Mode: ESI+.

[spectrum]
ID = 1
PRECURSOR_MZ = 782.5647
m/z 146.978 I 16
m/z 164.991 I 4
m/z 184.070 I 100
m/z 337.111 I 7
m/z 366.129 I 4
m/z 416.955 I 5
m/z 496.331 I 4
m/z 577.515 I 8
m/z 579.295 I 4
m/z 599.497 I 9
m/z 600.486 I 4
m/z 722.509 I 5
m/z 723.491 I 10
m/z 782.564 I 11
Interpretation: Ion formula C44H81NO8P+; adduct and structure open. A better scan would help confirm this. Retention time: 8.3 min.

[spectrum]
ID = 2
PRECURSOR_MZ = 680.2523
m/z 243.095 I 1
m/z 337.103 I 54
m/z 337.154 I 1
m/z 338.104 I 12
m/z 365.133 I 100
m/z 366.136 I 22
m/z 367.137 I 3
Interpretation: Formula candidates: C30H43NNaO15+ 0.19. Retention time: 5.2 min.

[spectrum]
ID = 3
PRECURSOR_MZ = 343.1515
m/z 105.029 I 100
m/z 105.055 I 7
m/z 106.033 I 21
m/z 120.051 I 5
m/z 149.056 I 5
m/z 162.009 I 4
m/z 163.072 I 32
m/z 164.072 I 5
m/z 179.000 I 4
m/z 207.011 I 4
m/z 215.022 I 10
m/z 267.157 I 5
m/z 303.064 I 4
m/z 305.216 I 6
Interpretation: Ion formula C20H23O5+; adduct and structure open. A better scan would help confirm this. Some main peaks are unassigned, so the spectrum may be mixed. Retention time: 3.8 min.

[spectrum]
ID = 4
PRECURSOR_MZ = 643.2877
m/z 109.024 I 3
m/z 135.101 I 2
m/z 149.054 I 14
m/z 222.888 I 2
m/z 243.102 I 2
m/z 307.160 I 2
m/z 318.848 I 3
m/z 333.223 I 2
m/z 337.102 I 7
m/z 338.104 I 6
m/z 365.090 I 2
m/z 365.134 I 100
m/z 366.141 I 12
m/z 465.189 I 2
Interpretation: Formula candidates: C30H47N2O11S+ 0.11. Retention time: 7.3 min.

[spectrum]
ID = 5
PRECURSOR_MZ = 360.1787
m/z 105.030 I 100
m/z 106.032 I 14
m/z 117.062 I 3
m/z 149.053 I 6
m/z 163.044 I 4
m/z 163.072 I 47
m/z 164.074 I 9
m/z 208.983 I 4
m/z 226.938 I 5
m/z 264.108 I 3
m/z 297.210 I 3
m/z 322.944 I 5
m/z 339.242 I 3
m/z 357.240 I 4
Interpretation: Ion formula probably C20H26NO5+. This ion alone may not settle the call. Some main peaks are unassigned, so the spectrum may be mixed. Retention time: 7.7 min.

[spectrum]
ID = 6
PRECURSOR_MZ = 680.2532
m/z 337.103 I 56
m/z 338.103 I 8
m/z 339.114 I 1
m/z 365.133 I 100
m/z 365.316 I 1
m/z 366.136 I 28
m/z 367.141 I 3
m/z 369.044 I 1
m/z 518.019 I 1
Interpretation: Formula candidates: C30H43NNaO15+ 0.11. Retention time: 2.6 min.

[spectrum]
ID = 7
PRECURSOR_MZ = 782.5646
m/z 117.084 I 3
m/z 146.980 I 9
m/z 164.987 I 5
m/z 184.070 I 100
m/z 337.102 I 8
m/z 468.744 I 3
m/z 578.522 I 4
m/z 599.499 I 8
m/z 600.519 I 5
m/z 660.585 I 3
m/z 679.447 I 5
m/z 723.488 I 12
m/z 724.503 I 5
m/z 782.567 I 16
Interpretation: Ion formula probably C42H82NNaO8P+. Likely class: Glycerophospholipids. Confidence 0.87. Retention time: 8.8 min.
Peaks: 723.488 = C39H73NaO8P+ (C3H9N lost); 782.567 = C42H82NNaO8P+ precursor

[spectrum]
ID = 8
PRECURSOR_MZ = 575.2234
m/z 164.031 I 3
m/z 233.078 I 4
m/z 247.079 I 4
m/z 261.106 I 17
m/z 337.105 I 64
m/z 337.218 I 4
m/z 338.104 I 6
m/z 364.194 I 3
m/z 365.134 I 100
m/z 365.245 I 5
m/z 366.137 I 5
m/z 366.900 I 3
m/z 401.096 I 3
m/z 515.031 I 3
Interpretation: C31H36NaO9+; most likely C31H36O9 as [M+Na]+. No structure assigned. A better scan would help confirm this. Confidence 0.74. Retention time: 5.4 min.
Peaks: 233.078 = C11H14NaO4+; 365.134 = C20H22NaO5+

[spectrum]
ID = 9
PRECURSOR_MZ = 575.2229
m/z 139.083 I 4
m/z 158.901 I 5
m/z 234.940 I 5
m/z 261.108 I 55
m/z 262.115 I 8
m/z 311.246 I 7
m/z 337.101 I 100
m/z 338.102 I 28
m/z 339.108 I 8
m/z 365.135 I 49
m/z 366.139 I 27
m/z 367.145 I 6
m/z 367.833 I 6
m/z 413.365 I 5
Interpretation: Formula candidates: C28H35N2O11+ 0.08. Retention time: 8.1 min.

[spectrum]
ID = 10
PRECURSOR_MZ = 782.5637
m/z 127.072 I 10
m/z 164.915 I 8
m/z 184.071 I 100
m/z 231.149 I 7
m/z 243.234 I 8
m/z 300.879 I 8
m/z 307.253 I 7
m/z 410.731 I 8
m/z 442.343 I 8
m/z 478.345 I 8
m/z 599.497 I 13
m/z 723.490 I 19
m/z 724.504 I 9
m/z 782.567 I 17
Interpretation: Ion formula probably C44H81NO8P+. A better scan would help confirm this. Retention time: 8.3 min.

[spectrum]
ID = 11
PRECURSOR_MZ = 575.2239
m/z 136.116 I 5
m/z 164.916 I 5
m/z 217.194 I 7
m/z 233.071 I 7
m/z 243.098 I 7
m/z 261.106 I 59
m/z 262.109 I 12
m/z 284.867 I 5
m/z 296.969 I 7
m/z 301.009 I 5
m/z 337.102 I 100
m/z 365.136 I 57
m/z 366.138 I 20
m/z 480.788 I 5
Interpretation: C31H36NaO9+; most likely C31H36O9 as [M+Na]+. No structure assigned. A better scan would help confirm this. Confidence 0.72. Retention time: 7.5 min.
Peaks: 217.194 = C16H25+; 243.098 = C13H16NaO3+

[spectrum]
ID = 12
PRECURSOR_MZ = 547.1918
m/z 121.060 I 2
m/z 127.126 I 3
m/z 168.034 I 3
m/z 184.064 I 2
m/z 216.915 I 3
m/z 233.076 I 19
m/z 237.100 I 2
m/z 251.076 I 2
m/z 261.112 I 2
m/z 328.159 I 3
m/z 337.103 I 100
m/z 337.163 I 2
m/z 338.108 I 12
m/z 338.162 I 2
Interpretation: Formula candidates: C27H35N2O6S2+ 0.11. Retention time: 8.6 min.

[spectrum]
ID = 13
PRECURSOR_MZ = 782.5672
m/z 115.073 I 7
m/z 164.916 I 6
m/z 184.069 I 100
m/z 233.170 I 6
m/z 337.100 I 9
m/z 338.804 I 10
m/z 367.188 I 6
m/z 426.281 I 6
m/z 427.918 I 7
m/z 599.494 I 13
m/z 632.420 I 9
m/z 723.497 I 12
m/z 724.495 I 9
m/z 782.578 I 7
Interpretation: Ion formula probably C44H81NO8P+. Retention time: 8.3 min.

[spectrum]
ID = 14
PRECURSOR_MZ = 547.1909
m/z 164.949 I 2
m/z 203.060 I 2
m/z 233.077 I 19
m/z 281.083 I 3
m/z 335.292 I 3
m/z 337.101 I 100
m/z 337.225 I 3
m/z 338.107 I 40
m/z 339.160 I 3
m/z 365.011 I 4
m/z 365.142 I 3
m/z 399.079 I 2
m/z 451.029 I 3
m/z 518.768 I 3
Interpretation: Formula candidates: C26H31N2O11+ 0.27. Retention time: 2.8 min.

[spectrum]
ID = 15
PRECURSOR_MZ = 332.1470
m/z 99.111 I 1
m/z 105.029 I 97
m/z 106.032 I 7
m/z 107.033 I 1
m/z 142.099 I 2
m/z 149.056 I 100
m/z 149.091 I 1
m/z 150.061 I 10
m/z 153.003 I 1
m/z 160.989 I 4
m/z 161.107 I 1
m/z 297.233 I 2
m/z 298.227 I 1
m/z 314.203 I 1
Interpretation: Ion formula probably C18H22NO5+. A better scan would help confirm this. Some main peaks are unassigned, so the spectrum may be mixed. Retention time: 3.3 min.

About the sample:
Instrument: maXis
Study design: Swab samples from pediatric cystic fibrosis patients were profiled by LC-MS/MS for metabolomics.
Run type: blank
Method: maXis LC-MS/MS
Dataset: Pediatric CF samples
